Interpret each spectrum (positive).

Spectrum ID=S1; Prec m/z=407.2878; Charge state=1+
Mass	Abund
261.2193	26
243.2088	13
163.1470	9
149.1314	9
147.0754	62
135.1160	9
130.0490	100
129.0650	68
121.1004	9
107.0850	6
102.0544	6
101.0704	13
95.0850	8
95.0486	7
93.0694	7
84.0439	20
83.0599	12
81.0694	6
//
Ion formula probably C28H40P+. May be an in-source fragment. Much of the strong signal is not assigned to this ion. Retention 1.2 min. Collision energy 27.

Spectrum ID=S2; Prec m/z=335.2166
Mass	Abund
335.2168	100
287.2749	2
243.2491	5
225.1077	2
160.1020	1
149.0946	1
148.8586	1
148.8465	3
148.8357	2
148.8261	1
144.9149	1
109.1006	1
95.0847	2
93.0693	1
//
Ion formula probably C18H32NaO4+. This scan alone may not settle the call. Retention 1.1 min. Collision energy 27.

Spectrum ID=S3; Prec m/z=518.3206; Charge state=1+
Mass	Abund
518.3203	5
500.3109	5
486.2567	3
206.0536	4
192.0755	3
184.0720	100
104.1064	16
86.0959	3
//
Likely formula C26H48NO7P ([M+H]+, ion C26H49NO7P+). Retention 1.1 min. Collision energy 27.
Peaks: 104.1064: C5H14NO+ | 184.0720: C5H15NO4P+ | 500.3109: C26H47NO6P+ loss of H2O | 518.3203: precursor

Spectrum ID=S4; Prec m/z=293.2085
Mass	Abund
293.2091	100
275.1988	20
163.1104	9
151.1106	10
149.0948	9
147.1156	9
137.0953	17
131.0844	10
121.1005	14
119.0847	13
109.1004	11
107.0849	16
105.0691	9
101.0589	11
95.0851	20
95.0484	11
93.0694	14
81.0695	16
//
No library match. Candidate ion formulas, none certain: C16H30NaO3+, score 0.22. By mass alone: 147.1156 C11H15+, 131.0844 C10H11+, 121.1005 C9H13+, 119.0847 C9H11+, 109.1004 C8H13+, 107.0849 C8H11+, 105.0691 C8H9+, 95.0851 C7H11+, 93.0694 C7H9+, 81.0695 C6H9+. Retention 1.2 min. Collision energy 27.

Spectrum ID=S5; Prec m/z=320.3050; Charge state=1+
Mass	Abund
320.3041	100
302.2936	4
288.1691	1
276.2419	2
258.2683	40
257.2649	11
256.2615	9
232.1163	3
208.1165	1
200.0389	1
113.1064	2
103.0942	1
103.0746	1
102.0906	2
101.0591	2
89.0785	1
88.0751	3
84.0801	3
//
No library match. Formula: undetermined. By mass alone: 88.0751 C4H10NO+, 84.0801 C5H10N+. Retention 1.2 min. Collision energy 27.

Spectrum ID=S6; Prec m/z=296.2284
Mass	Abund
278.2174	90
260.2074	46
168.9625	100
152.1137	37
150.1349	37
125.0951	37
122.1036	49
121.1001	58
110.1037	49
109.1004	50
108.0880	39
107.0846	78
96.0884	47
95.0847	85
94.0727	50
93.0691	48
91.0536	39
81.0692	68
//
Ion formula probably C18H31O3+. What was isolated is the M+1 isotope of that ion. The spectrum may be mixed. Retention 1.2 min. Collision energy 27.

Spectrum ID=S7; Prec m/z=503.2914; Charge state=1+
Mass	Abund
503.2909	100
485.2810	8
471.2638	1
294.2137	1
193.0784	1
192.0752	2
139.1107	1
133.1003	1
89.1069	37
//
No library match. Formula: undetermined. Neutral losses: H2O to 485.2810. By mass alone: 89.1069 C4H13N2+. Retention 1.1 min. Collision energy 27.

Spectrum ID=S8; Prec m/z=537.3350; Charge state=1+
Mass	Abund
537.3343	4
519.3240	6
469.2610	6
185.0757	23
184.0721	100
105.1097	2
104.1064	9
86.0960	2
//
A weak lead: LPC 18:2;O, C26H50NO8P, [M+H]+. What was isolated is the M+1 isotope of that ion. Retention 1.2 min. Collision energy 27.

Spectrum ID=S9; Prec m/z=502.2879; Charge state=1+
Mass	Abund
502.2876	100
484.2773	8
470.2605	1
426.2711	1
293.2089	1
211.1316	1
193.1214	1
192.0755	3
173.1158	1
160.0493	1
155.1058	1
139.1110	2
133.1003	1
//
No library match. Candidate ion formulas, none certain: C27H40N3O6+, score 0.16; C25H41N3NaO6+, score 0.11. Neutral losses: H2O to 484.2773, CH4O to 470.2605. By mass alone: 133.1003 C10H13+. Retention 1.1 min. Collision energy 27.

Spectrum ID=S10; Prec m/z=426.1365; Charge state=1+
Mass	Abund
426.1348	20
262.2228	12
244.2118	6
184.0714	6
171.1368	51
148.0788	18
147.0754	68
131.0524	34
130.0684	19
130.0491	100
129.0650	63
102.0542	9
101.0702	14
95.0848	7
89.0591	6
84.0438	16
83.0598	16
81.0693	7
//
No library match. Formula: undetermined. By mass alone: 130.0491 C5H8NO3+, 102.0542 C4H8NO2+, 101.0702 C4H9N2O+, 95.0848 C7H11+, 89.0591 C4H9O2+, 84.0438 C4H6NO+, 83.0598 C4H7N2+, 81.0693 C6H9+. Retention 1.1 min. Collision energy 27.

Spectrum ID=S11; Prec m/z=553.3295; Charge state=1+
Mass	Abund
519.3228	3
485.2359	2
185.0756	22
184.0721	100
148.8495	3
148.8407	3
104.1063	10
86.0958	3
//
Ion formula probably C26H51NO9P+. What was isolated is the M+1 isotope of that ion. Retention 1.1 min. Collision energy 27.

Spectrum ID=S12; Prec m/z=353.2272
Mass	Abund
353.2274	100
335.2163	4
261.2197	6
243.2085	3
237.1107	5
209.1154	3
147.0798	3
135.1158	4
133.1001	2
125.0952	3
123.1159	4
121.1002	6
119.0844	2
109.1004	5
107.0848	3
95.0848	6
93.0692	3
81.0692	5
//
Ion formula probably C18H34NaO5+. Another ion of the same compound would help confirm this. Retention 1.1 min. Collision energy 27.
Peaks: 81.0692: C6H9+ | 93.0692: C7H9+ | 95.0848: C7H11+ | 107.0848: C8H11+ | 109.1004: C8H13+ | 119.0844: C9H11+ | 121.1002: C9H13+ | 123.1159: C9H15+ | 125.0952: C8H13O+ | 133.1001: C10H13+ | 135.1158: C10H15+ | 147.0798: C10H11O+ | 261.2197: C18H29O+ loss of H5NaO4 | 335.2163: C18H32NaO4+ loss of H2O | 353.2274: precursor

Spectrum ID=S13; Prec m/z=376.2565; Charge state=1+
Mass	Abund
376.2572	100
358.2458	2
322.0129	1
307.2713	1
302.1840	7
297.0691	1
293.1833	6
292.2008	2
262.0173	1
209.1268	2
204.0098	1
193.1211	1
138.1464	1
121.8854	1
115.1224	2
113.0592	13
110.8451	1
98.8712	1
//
[M+H]+ of C21H33N3O3; best candidate, uncertain: CC(C)(C)C(=O)Nc1cc(NC(=O)C(C)(C)C)cc(NC(=O)C(C)(C)C)c1. This scan alone may not settle the call. Retention 1.2 min. Collision energy 27.
Peaks: 113.0592: C6H9O2+ | 115.1224: C6H15N2+ | 193.1211: C12H17O2+ | 209.1268: C11H17N2O2+ | 292.2008: C16H26N3O2+ loss of C5H8O | 293.1833: C16H25N2O3+ loss of C5H9N | 302.1840: C17H24N3O2+ loss of C4H10O | 358.2458: C21H32N3O2+ loss of H2O | 376.2572: precursor
Ranked candidates for C21H33N3O3 [M+H]+: CC(C)(C)C(=O)Nc1cc(NC(=O)C(C)(C)C)cc(NC(=O)C(C)(C)C)c1 50% | N-[3,5-bis(2-methylbutanoylamino)phenyl]-2-methylbutanamide, CCC(C)C(=O)Nc1cc(NC(=O)C(C)CC)cc(NC(=O)C(C)CC)c1 9% | CC(C)(C)C(=O)Nc1ccc(NC(=O)C(C)(C)C)c(NC(=O)C(C)(C)C)c1 3% | none of these 38%

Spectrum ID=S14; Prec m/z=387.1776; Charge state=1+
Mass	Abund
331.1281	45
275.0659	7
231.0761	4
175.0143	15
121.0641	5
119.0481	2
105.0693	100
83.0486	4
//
Ion formula probably C22H27O6+. Retention 1.2 min. Collision energy 27.
Peaks: 105.0693: C8H9+ | 121.0641: C8H9O+
Ranked candidates for C22H26O6 [M+H]+: Cc1ccc(C2OC3COC(c4ccc(C)cc4)OC3C(C(O)CO)O2)cc1 49% | none of these 51%

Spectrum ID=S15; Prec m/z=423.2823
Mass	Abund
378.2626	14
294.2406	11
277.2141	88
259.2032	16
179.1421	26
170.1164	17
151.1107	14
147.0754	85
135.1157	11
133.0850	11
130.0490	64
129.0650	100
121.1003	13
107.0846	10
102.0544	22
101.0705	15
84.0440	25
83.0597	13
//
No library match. Candidate ion formulas, none certain: C23H39N2O5+, score 0.14. By mass alone: 135.1157 C10H15+, 130.0490 C5H8NO3+, 121.1003 C9H13+, 107.0846 C8H11+, 102.0544 C4H8NO2+, 101.0705 C4H9N2O+, 84.0440 C4H6NO+, 83.0597 C4H7N2+. Retention 1.1 min. Collision energy 27.

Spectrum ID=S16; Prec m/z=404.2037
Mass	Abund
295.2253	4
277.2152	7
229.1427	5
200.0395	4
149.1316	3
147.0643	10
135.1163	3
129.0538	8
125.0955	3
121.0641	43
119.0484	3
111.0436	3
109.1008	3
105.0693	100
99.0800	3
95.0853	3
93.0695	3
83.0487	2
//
Likely formula C22H26O6 ([M+NH4]+, ion C22H30NO6+). Retention 1.1 min. Collision energy 27.
Peaks: 105.0693: C8H9+ | 121.0641: C8H9O+ | 129.0538: C6H9O3+ | 147.0643: C6H11O4+ | 229.1427: C12H21O4+
Ranked candidates for C22H26O6 [M+NH4]+: Cc1ccc(C2OC3COC(c4ccc(C)cc4)OC3C(C(O)CO)O2)cc1 33% | Cc1ccccc1C1OC2COC(c3ccccc3C)OC2C(C(O)CO)O1 8% | Cc1ccc(C2OCC(C(O)C(O)C3COC(c4ccc(C)cc4)O3)O2)cc1 8% | Cc1ccc(C2OCC(C3OC(c4ccc(C)cc4)OC3C(O)CO)O2)cc1 5% | none of these 46%

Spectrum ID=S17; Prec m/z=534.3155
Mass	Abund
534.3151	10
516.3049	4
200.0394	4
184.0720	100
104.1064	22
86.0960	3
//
Likely the lipid PC 18:2 (C26H48NO8P, [M+H]+). Retention 1.2 min. Collision energy 27.
Peaks: 104.1064: C5H14NO+ | 184.0720: C5H15NO4P+ | 534.3151: precursor

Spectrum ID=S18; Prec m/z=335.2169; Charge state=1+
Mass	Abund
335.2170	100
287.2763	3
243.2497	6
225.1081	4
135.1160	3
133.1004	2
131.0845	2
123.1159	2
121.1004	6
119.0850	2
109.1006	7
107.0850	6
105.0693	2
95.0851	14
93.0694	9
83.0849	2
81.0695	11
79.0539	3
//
Likely formula C18H32O4 ([M+Na]+, ion C18H32NaO4+). Retention 1.2 min. Collision energy 27.
Peaks: 79.0539: C6H7+ | 81.0695: C6H9+ | 83.0849: C6H11+ | 93.0694: C7H9+ | 95.0851: C7H11+ | 105.0693: C8H9+ | 107.0850: C8H11+ | 109.1006: C8H13+ | 119.0850: C9H11+ | 121.1004: C9H13+ | 123.1159: C9H15+ | 131.0845: C10H11+ | 133.1004: C10H13+ | 135.1160: C10H15+ | 225.1081: C10H18NaO4+ | 335.2170: precursor

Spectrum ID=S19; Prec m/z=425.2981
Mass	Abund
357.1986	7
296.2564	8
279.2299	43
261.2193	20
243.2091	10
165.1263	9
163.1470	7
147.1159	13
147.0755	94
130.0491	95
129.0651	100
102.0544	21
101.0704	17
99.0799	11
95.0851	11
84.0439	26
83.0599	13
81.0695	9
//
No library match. Formula: undetermined. By mass alone: 163.1470 C12H19+, 147.1159 C11H15+, 130.0491 C5H8NO3+, 102.0544 C4H8NO2+, 101.0704 C4H9N2O+, 95.0851 C7H11+, 84.0439 C4H6NO+, 83.0599 C4H7N2+, 81.0695 C6H9+. Retention 1.2 min. Collision energy 27.

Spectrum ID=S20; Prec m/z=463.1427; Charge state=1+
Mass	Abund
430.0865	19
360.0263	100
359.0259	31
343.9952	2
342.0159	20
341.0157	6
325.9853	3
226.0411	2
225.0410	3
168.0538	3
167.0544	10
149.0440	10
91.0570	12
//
Likely siloxane background ion. This scan alone may not settle the call. Retention 1.2 min. Collision energy 27.

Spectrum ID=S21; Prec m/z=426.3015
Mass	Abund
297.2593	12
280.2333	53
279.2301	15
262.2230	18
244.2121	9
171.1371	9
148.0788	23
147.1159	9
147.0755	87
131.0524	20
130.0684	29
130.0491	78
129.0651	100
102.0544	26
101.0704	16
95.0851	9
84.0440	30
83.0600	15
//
Ion formula probably C27H40NO3+. The call may need more than this one scan. Much of the strong signal is not assigned to this ion. Retention 1.2 min. Collision energy 27.

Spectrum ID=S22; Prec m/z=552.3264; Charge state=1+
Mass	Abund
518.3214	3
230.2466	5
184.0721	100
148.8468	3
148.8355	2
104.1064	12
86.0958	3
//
A weak lead: LPC 18:2;O2, C26H50NO9P, [M+H]+. Retention 1.2 min. Collision energy 27.
Peaks: 104.1064: C5H14NO+ | 184.0721: C5H15NO4P+ | 230.2466: C14H32NO+

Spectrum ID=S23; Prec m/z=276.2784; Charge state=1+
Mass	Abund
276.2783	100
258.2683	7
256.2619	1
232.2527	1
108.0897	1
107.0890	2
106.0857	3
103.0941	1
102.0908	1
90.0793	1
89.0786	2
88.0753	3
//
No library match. Formula: undetermined. Retention 1.2 min. Collision energy 27.

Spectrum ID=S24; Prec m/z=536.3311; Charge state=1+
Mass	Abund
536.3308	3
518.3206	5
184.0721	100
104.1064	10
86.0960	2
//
A weak lead: LPC 18:2;O, C26H50NO8P, [M+H]+. Retention 1.2 min. Collision energy 27.
Peaks: 104.1064: C5H14NO+ | 184.0721: C5H15NO4P+ | 518.3206: C26H49NO7P+ loss of H2O | 536.3308: precursor

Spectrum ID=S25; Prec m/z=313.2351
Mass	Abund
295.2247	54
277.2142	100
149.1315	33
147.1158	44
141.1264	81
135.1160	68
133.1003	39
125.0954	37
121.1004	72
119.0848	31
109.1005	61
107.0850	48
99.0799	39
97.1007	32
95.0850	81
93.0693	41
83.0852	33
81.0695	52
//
Composition C18H33O4+; not identified further. This scan alone may not settle the call. Retention 1.1 min. Collision energy 27.
Peaks: 81.0695: C6H9+ | 83.0852: C6H11+ | 93.0693: C7H9+ | 95.0850: C7H11+ | 97.1007: C7H13+ | 99.0799: C6H11O+ | 107.0850: C8H11+ | 109.1005: C8H13+ | 119.0848: C9H11+ | 121.1004: C9H13+ | 125.0954: C8H13O+ | 133.1003: C10H13+ | 135.1160: C10H15+ | 141.1264: C9H17O+ | 147.1158: C11H15+ | 149.1315: C11H17+ | 277.2142: C18H29O2+ loss of 2 H2O | 295.2247: C18H31O3+ loss of H2O

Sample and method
Source: Helicoverpa armigera
Mass spectrometer: Thermo Fusion Tribrid Orbitrap
Time: mid response (12-24 h)
Medium: artificial diet
Method: positive mode
Material: whole larvae
Treatment: artificial diet (control)
Sample: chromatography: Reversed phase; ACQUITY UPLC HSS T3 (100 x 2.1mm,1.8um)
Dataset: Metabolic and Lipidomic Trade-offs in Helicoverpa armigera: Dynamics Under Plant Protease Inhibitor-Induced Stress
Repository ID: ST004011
